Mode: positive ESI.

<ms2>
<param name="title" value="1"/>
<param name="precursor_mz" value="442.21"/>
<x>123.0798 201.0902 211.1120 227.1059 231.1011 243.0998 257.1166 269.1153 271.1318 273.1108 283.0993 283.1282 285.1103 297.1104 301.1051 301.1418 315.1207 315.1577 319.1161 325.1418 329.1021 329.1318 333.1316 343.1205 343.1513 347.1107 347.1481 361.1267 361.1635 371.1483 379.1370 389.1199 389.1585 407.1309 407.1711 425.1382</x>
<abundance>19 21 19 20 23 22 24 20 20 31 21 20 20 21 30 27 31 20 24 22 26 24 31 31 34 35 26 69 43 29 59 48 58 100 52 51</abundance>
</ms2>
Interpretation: Probably not a sample metabolite as such: calcium adduct ion, CaC17H39N2O6Cl+. It comes off at 4.5 min.

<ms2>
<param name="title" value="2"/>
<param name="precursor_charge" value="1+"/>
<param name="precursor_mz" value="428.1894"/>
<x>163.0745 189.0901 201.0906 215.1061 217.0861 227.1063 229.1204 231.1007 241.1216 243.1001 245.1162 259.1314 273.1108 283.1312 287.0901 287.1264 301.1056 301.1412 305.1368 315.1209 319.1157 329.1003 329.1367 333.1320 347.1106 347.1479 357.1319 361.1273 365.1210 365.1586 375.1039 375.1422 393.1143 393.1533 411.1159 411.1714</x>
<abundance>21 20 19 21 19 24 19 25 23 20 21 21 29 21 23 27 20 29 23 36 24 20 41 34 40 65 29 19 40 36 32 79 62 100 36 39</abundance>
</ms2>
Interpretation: No formula scored well. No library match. It comes off at 4.5 min.

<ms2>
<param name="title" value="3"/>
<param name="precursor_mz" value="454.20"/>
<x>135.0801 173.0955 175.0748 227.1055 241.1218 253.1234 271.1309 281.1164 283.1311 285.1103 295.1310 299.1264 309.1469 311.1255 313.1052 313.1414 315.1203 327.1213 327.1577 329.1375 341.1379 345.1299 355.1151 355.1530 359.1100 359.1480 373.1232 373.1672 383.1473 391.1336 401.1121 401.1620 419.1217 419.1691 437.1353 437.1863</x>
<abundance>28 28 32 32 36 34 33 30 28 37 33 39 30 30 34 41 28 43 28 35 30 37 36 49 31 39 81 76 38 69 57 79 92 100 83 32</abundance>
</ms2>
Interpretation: Likely metal adduct ion. It comes off at 4.5 min.

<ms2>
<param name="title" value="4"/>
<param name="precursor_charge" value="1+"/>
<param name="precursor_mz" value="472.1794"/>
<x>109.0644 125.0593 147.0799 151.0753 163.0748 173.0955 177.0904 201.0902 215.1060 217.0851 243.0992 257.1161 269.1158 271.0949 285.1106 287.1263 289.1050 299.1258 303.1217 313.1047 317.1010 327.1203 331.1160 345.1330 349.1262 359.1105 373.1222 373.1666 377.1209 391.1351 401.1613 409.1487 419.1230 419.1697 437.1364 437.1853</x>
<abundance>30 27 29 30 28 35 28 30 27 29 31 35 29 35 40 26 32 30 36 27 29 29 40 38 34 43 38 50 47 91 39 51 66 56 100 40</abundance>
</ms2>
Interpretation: Small ions: 151.0753 C9H11O2+, 125.0593 C7H9O2+, 109.0644 C7H9O+. No formula scored well. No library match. It comes off at 4.5 min.

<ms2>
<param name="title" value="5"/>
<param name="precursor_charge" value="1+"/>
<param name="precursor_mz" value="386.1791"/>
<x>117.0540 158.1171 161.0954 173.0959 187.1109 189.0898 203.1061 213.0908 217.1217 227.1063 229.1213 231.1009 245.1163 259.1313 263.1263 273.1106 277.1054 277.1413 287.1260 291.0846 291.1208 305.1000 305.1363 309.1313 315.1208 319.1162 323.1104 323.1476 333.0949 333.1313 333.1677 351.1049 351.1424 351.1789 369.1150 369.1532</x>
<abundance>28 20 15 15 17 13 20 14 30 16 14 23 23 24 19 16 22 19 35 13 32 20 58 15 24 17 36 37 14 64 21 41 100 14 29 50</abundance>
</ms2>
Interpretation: Small ions: 158.1171 C8H16NO2+, 117.0540 C5H9O3+. No formula scored well. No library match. It comes off at 4.5 min.

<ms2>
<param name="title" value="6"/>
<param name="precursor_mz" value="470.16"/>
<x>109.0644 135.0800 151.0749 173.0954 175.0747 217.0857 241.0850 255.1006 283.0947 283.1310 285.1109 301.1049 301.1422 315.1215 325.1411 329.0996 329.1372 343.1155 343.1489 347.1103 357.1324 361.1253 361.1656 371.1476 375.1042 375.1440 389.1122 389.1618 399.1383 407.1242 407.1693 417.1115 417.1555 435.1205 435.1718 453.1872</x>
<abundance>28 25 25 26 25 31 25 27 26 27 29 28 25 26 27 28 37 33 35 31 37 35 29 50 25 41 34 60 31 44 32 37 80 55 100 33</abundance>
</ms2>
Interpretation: Small ions: 135.0800 C9H11O+, 109.0644 C7H9O+. No formula scored well. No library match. It comes off at 4.5 min.

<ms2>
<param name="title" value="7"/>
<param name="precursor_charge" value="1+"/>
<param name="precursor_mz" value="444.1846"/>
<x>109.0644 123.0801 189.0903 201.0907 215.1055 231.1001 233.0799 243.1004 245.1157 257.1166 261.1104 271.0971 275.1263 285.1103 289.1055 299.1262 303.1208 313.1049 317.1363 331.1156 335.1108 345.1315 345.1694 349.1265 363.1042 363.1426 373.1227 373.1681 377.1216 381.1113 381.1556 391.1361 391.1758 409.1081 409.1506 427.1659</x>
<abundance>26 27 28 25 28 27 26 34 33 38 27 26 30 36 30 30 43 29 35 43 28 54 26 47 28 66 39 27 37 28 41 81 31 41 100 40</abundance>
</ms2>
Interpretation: Small ions: 123.0801 C8H11O+, 109.0644 C7H9O+. No formula scored well. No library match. It comes off at 4.5 min.

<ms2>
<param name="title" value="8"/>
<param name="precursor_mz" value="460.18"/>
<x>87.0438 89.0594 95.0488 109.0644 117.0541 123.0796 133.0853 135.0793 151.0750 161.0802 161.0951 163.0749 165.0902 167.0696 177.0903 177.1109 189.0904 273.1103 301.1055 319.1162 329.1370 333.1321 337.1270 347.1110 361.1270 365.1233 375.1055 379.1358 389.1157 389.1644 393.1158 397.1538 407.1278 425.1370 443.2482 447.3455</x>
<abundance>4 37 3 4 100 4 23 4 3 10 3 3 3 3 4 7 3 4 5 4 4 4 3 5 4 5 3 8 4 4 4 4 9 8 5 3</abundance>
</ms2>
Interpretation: Small ions: 161.0802 C7H13O4+, 133.0853 C6H13O3+, 117.0541 C5H9O3+, 89.0594 C4H9O2+. Possible markers: 133.0853 (polyethylene glycol unit), 89.0594 (polyethylene glycol unit). No formula scored well. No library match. It comes off at 4.6 min.

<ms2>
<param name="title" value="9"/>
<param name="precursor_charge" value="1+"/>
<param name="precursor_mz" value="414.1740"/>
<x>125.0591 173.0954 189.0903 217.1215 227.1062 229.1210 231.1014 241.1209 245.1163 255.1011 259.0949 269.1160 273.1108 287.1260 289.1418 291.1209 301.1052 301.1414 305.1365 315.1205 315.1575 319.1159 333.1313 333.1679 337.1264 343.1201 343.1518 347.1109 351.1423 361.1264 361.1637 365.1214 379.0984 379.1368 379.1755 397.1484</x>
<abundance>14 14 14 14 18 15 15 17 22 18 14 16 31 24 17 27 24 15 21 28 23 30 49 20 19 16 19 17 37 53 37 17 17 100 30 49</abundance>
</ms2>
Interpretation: Small ions: 125.0591 C7H9O2+. No formula scored well. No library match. It comes off at 4.6 min.

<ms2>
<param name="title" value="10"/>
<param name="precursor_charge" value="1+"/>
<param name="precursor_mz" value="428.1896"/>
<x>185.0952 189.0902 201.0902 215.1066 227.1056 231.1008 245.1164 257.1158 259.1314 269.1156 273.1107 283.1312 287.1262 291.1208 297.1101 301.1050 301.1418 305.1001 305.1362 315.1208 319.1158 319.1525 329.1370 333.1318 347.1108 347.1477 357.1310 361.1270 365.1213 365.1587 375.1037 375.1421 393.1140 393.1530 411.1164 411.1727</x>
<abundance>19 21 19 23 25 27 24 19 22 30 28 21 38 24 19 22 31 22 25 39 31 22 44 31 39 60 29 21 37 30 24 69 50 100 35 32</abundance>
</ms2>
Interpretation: No formula scored well. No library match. It comes off at 4.6 min.

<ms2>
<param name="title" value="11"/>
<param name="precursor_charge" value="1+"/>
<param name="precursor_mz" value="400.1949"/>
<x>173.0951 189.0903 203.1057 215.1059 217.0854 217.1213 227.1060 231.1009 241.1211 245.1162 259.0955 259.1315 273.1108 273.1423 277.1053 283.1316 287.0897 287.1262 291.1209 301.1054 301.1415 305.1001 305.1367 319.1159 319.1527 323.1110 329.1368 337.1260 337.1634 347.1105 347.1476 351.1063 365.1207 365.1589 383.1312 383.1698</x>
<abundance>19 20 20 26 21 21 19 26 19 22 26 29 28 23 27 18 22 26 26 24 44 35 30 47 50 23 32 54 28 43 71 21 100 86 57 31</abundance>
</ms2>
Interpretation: No formula scored well. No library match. It comes off at 4.6 min.

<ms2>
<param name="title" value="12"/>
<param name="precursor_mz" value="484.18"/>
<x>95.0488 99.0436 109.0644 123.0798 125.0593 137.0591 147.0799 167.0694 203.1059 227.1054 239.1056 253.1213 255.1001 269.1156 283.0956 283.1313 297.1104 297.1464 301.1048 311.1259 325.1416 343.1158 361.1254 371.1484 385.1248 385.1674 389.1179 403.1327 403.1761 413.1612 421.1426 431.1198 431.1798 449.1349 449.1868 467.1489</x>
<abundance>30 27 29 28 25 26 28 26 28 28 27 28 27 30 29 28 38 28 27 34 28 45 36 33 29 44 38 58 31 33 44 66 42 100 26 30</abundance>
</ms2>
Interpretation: Small ions: 125.0593 C7H9O2+, 123.0798 C8H11O+, 109.0644 C7H9O+, 99.0436 C5H7O2+, 95.0488 C6H7O+. No formula scored well. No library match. It comes off at 4.6 min.

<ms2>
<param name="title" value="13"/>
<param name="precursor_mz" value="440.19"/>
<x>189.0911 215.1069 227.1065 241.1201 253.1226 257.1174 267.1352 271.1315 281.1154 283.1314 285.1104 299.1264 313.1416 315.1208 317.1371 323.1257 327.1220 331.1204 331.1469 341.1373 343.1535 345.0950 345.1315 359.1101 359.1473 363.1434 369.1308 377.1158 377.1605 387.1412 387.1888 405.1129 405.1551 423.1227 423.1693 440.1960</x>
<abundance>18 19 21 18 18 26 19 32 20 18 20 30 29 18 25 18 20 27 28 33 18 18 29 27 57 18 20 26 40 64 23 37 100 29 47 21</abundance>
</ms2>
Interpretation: No formula scored well. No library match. It comes off at 4.6 min.

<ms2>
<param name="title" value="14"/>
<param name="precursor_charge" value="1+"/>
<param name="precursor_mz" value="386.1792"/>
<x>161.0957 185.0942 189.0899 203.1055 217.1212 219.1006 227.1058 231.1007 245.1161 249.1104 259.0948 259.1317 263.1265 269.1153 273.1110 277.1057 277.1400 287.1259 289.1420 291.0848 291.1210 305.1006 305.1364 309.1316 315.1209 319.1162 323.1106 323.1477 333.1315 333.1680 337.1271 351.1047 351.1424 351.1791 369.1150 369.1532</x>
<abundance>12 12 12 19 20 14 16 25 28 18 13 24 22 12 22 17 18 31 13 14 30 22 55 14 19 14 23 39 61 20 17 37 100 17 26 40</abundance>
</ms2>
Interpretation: No formula scored well. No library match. It comes off at 4.6 min.

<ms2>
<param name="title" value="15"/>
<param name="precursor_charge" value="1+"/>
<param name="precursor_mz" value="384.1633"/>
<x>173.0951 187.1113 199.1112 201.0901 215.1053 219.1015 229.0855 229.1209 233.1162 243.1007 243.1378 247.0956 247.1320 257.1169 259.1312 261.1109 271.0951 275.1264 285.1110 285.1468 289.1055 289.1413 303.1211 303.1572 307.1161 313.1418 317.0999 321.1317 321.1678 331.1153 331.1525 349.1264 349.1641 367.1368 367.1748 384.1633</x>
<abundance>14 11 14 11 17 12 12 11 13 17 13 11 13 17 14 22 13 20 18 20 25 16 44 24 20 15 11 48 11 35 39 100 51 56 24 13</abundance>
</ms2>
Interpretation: No formula scored well. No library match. It comes off at 4.6 min.

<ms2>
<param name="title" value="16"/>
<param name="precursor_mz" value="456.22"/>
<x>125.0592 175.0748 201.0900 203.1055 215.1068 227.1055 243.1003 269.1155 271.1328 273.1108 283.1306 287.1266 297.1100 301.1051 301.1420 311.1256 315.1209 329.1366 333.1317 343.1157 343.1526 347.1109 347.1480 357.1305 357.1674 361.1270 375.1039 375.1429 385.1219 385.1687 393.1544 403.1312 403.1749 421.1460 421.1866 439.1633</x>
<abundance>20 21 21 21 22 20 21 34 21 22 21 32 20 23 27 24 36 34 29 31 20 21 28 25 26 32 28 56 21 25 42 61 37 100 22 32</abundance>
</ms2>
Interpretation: Small ions: 125.0592 C7H9O2+. No formula scored well. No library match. It comes off at 4.6 min.

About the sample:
Source given for the study: environmental samples
Acquired on: Q Exactive
Method: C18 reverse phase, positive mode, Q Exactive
Setting: Amazon rain-forest soil
Extract: solid phase extraction (PPL), methanol
Material: soil dissolved organic matter
Project: Soil DOM
MassIVE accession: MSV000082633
